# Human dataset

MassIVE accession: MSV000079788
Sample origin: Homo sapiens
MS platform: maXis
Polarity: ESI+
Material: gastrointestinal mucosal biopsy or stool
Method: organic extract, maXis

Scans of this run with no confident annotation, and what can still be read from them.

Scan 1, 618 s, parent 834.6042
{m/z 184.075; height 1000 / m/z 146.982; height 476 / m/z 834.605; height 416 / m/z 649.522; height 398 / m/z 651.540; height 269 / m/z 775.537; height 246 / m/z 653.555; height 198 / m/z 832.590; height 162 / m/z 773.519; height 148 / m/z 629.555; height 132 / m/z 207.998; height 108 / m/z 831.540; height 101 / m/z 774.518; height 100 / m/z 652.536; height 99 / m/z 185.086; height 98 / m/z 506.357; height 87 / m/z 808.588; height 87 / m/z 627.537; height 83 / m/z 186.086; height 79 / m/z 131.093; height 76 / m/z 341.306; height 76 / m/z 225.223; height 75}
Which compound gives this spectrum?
Best ion formula, uncertain: C48H85NO8P+. A better scan would help confirm this.

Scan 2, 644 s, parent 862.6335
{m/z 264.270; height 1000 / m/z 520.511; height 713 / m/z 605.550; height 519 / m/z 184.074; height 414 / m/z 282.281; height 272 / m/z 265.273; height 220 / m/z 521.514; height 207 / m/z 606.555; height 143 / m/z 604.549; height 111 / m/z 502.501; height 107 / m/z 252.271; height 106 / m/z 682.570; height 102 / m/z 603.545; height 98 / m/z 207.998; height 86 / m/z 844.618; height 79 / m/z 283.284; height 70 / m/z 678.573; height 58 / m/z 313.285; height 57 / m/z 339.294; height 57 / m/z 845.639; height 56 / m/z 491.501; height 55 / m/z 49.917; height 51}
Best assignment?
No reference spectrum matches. No confident formula. Mass differences fit C6H12O6 to 682.570.

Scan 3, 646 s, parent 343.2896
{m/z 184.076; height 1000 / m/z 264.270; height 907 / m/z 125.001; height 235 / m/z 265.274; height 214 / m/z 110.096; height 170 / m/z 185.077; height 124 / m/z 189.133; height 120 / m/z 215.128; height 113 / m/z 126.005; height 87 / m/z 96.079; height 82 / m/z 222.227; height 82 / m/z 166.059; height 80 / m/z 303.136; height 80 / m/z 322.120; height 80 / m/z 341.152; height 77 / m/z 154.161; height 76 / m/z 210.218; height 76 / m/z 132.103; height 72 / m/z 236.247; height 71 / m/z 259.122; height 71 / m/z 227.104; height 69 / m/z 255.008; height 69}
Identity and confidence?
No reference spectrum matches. No confident formula. Small ions: 110.096 C7H12N+.

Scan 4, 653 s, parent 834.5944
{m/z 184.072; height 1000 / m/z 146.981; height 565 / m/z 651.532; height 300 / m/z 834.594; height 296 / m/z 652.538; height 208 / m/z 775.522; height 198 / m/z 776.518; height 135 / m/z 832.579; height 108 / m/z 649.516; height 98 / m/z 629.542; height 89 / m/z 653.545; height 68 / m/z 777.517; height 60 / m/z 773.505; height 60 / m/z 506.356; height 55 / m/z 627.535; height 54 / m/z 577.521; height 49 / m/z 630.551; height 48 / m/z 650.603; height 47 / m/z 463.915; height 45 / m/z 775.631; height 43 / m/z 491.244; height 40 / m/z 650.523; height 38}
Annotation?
A weak lead: PC 40:6, C48H84NO8P, [M+H]+. A better scan would help confirm this.
Peak formulas, by exact mass: 834.594 C48H85NO8P+ precursor | 776.518 C44H75NO8P+ (C4H10 lost) | 775.522 C45H76O8P+ (C3H9N lost) | 650.603 C41H80NO4+ | 630.551 C37H77NO4P+ | 627.535 C41H71O4+ | 506.356 C26H53NO6P+

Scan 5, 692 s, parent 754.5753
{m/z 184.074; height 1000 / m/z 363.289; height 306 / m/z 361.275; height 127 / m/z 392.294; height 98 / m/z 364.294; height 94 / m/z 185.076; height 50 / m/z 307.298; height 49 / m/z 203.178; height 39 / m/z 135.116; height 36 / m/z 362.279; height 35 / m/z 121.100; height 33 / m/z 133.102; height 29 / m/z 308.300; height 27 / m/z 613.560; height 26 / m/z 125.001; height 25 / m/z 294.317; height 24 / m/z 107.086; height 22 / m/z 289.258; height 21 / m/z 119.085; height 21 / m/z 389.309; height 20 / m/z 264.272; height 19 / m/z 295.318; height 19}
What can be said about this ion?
Best ion formula, uncertain: C43H81NO7P+.
Peak formulas, by exact mass: 363.289 C23H39O3+ | 307.298 C21H39O+

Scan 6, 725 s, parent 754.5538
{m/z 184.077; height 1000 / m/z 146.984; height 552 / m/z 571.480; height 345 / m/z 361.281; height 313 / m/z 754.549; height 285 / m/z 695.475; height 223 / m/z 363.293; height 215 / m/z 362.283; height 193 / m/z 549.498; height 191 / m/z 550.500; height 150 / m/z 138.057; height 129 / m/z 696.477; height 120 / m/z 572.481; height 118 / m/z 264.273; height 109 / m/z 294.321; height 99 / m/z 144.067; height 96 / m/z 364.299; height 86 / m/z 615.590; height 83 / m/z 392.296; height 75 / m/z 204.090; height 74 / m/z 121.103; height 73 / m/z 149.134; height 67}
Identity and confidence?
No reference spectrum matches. No confident formula. Mass differences fit C3H9N to 695.475.

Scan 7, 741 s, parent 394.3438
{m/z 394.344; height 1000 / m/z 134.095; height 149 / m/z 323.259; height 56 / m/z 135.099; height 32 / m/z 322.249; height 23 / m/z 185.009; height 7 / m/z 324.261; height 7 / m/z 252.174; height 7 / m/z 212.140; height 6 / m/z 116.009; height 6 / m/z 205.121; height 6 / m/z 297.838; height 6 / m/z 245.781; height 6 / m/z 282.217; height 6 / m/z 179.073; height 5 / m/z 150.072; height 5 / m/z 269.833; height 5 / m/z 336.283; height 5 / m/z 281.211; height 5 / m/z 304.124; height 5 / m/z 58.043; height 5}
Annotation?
[M+H]+ of C28H43N; best candidate, uncertain: DODPA, CC(C)(C)CC(C)(C)c1ccc(Nc2ccc(C(C)(C)CC(C)(C)C)cc2)cc1. A better scan would help confirm this.
Chance of each structure for C28H43N [M+H]+: DODPA, CC(C)(C)CC(C)(C)c1ccc(Nc2ccc(C(C)(C)CC(C)(C)C)cc2)cc1: 52% | CCC(C)CC(C)(C)c1ccc(Nc2ccc(C(C)(C)CC(C)(C)C)cc2)cc1: 4% | something else: 44%
Peak formulas, by exact mass: 394.344 C28H44N+ precursor | 322.249 C23H32N+ (C5H12 lost) | 252.174 C18H22N+ | 134.095 C9H12N+

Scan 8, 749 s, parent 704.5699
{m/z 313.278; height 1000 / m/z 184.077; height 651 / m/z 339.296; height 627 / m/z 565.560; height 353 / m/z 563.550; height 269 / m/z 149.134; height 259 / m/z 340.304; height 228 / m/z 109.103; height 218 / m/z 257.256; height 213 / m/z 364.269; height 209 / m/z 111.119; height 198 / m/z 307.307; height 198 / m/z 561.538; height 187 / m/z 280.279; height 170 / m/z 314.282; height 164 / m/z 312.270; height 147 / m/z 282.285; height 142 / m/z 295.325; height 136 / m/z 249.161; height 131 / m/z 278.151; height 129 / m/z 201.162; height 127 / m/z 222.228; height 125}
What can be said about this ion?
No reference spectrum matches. No confident formula. Mass differences fit C2H8NO4P to 563.550.

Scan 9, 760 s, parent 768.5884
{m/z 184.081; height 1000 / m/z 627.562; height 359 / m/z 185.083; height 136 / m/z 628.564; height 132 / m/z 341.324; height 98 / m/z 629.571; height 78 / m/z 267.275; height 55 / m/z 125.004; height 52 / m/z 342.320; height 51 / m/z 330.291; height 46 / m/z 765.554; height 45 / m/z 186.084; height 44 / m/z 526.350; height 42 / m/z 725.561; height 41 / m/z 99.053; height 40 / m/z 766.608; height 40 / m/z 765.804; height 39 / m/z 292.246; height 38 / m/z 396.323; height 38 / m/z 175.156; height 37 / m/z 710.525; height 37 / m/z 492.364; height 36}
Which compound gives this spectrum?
Best ion formula, uncertain: C44H83NO7P+.
